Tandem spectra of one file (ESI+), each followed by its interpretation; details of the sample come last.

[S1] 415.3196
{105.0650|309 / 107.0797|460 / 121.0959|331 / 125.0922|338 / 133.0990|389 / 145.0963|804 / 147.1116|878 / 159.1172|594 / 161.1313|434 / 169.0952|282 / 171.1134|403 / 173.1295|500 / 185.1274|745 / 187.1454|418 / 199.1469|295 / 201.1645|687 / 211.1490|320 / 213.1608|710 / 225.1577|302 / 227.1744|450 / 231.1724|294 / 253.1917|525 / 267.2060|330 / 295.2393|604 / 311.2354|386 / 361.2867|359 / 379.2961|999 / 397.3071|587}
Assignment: The ion is C27H43O3+. Some main peaks are unassigned, so the spectrum may be mixed. tR 6.0 min.

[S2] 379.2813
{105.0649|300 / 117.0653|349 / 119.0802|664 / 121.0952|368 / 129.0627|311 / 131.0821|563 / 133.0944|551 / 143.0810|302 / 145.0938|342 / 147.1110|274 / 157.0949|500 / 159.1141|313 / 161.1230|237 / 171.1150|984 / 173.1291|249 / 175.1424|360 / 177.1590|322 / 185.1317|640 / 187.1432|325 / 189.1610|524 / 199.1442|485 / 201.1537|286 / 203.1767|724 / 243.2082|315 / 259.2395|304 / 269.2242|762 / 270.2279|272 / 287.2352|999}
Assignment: The ion is C23H39O4+. A better scan would help confirm this. Some main peaks are unassigned, so the spectrum may be mixed. tR 6.8 min.

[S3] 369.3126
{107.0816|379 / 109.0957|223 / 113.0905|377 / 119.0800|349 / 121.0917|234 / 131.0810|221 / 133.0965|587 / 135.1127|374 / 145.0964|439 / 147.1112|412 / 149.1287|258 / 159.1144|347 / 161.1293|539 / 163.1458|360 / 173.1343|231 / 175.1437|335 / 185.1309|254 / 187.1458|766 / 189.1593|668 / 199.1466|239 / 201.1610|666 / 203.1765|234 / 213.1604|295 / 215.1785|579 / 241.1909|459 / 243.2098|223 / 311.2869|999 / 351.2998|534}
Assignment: The ion is C26H41O+. A better scan would help confirm this. Some main peaks are unassigned, so the spectrum may be mixed. tR 6.5 min.

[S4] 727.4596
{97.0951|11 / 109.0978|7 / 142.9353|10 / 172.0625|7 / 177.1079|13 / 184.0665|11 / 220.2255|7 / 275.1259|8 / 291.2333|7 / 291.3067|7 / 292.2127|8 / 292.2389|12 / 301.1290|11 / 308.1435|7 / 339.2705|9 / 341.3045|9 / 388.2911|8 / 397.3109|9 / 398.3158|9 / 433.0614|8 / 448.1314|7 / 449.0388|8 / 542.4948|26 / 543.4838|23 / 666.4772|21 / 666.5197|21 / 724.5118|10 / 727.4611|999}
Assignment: Ion formula probably C37H68NaO12+. This ion alone may not settle the call. tR 6.5 min.

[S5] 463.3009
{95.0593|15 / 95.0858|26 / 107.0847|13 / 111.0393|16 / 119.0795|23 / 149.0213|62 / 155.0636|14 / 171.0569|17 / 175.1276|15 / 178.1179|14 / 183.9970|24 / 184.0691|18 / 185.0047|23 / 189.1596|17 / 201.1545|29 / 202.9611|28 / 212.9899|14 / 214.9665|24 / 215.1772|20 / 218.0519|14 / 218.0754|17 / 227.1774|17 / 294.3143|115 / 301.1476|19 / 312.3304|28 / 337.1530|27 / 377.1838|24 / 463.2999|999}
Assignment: The ion is C25H44NaO6+. This ion alone may not settle the call. tR 6.5 min.

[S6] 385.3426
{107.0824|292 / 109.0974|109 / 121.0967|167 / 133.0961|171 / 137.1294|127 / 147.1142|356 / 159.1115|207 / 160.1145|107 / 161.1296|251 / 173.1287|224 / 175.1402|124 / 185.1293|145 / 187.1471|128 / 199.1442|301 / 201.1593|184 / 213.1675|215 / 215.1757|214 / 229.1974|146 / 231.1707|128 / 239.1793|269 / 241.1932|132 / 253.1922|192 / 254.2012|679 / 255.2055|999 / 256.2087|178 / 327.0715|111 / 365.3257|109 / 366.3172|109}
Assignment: The ion is C27H45O+. A better scan would help confirm this. Some main peaks are unassigned, so the spectrum may be mixed. tR 5.9 min.

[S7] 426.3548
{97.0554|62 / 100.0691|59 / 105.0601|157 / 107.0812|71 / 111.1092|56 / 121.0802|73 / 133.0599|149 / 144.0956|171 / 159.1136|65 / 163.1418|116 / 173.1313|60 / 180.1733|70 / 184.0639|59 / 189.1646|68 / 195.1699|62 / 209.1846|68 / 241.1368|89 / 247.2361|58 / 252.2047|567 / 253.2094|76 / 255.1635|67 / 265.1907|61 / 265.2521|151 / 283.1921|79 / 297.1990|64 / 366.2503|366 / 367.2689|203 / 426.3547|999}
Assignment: The ion is C25H48NO4+. A better scan would help confirm this. Some main peaks are unassigned, so the spectrum may be mixed. tR 6.1 min.

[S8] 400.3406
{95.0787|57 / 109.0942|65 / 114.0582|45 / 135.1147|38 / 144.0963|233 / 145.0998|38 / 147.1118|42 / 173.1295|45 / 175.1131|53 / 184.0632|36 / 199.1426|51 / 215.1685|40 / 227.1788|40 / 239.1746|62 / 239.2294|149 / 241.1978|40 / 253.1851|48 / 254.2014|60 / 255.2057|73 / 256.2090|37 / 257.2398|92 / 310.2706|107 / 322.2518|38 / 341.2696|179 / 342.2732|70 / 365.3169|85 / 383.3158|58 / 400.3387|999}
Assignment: Ion formula probably C23H46NO4+. tR 5.9 min.

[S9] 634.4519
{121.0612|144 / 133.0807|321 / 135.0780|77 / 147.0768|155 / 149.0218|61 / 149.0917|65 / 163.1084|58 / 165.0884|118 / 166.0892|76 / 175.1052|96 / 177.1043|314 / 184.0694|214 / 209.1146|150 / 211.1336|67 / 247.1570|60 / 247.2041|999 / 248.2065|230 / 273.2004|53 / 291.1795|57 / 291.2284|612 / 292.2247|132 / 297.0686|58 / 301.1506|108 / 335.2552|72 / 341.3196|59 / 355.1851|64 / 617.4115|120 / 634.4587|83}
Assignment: The ion is C33H64NO10+. A better scan would help confirm this. Some main peaks are unassigned, so the spectrum may be mixed. tR 6.5 min.

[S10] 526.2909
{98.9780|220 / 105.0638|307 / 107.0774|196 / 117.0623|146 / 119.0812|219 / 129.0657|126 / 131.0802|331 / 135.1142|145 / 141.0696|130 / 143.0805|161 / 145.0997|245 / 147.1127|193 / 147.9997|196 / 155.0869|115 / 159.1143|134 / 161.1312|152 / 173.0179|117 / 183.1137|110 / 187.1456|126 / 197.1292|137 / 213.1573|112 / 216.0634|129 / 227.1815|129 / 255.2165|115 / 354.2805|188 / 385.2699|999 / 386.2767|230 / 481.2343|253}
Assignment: The ion is C27H45NO7P+. tR 5.8 min.

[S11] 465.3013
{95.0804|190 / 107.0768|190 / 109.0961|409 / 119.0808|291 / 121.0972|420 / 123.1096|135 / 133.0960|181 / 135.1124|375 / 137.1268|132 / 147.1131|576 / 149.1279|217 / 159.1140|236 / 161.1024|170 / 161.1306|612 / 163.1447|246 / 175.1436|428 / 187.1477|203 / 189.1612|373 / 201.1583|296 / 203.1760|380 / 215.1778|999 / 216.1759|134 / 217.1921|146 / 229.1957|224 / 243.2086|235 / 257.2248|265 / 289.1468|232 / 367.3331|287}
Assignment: The ion is C27H45O4S+. Some main peaks are unassigned, so the spectrum may be mixed. tR 6.1 min.

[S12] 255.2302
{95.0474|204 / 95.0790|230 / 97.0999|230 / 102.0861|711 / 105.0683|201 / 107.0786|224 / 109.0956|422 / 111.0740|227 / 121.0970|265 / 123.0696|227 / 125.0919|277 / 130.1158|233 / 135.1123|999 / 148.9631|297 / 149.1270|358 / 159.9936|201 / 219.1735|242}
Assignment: The ion is C16H31O2+. A better scan would help confirm this. Some main peaks are unassigned, so the spectrum may be mixed. tR 7.0 min.

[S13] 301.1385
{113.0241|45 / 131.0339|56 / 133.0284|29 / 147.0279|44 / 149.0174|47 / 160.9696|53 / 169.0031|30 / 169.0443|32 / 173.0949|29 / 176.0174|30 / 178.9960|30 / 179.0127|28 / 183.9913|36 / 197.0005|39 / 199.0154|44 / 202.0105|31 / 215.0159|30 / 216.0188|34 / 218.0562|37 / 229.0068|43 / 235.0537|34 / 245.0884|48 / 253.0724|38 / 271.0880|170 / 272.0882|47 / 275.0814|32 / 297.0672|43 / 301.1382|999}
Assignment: Ion formula probably C16H22NaO4+. A better scan would help confirm this. tR 6.3 min.

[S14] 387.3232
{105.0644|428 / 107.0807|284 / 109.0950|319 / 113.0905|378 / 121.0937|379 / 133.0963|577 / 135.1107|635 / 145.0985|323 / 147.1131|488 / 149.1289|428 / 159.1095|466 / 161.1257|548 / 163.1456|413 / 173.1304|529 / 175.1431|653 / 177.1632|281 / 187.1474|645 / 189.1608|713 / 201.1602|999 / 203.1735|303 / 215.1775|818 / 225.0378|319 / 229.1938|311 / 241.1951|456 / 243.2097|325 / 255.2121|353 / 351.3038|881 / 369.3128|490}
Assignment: Ion formula probably C26H43O2+. Some main peaks are unassigned, so the spectrum may be mixed. tR 6.5 min.

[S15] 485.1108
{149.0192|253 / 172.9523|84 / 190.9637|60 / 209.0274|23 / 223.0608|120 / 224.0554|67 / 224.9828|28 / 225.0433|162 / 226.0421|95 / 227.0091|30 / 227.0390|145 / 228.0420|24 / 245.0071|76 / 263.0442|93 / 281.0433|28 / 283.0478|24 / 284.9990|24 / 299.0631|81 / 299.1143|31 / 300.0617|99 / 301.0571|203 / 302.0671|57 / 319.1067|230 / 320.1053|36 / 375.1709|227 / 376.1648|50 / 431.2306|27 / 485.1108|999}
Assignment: Ion formula probably C23H21F3N2NaO3S+. This ion alone may not settle the call. tR 7.1 min.
Peak formulas, by exact mass: m/z 172.9523 C3F3O3S+; m/z 302.0671 C13H14F2NO3S+; m/z 485.1108 C23H21F3N2NaO3S+ precursor

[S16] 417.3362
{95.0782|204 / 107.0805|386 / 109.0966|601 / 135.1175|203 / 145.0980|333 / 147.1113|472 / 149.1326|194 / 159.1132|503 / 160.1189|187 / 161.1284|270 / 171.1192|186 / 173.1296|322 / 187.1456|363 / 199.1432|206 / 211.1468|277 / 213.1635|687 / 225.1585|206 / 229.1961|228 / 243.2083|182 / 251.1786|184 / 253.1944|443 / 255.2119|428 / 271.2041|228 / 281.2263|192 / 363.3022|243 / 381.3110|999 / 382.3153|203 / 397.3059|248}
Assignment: The ion is C27H45O3+. A better scan would help confirm this. Some main peaks are unassigned, so the spectrum may be mixed. tR 5.8 min.

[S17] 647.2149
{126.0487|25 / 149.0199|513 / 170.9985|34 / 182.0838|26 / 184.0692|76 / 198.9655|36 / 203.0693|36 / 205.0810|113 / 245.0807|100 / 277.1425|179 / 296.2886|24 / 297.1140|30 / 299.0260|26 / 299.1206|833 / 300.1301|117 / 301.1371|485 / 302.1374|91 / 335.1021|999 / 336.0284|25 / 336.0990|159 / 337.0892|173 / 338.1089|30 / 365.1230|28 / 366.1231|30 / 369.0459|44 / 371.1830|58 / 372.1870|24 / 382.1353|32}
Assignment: Likely formula C16H21ClO4 ([2M+Na]+, ion C32H42Cl2NaO8+). Likely class: Benzene and substituted derivatives. This ion alone may not settle the call. tR 6.3 min.
Peak formulas, by exact mass: m/z 149.0199 C6H6NaO3+; m/z 299.1206 C19H20ClO+; m/z 301.1371 C19H22ClO+

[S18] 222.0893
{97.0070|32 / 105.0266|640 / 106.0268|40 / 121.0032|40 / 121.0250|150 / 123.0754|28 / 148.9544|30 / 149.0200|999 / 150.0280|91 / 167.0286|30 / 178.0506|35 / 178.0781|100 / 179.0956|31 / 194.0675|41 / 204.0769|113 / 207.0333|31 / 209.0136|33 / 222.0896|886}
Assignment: The ion is C15H12NO+. A better scan would help confirm this. Some main peaks are unassigned, so the spectrum may be mixed. tR 5.8 min.

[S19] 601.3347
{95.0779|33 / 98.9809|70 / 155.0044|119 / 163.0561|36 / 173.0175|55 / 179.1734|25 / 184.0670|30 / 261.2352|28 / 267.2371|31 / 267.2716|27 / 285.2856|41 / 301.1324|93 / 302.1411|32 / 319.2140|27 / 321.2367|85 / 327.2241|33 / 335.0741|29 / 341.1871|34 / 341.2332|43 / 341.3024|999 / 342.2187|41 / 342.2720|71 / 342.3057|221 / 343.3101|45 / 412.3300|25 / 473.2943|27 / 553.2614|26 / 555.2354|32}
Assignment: Likely the lipid LPI 18:0 (C27H53O12P, [M+H]+). A better scan would help confirm this. tR 6.7 min.
Peak formulas, by exact mass: m/z 341.2332 C19H33O5+; m/z 341.3024 C21H41O3+

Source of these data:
Source given for the study: animalia
Acquired on: maXis
Preparation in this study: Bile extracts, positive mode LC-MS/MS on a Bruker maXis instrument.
Material: bile
Method: positive mode LC-MS/MS, maXis
Data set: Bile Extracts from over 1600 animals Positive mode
Keywords: Bile Acids, Animals, Bile Salts
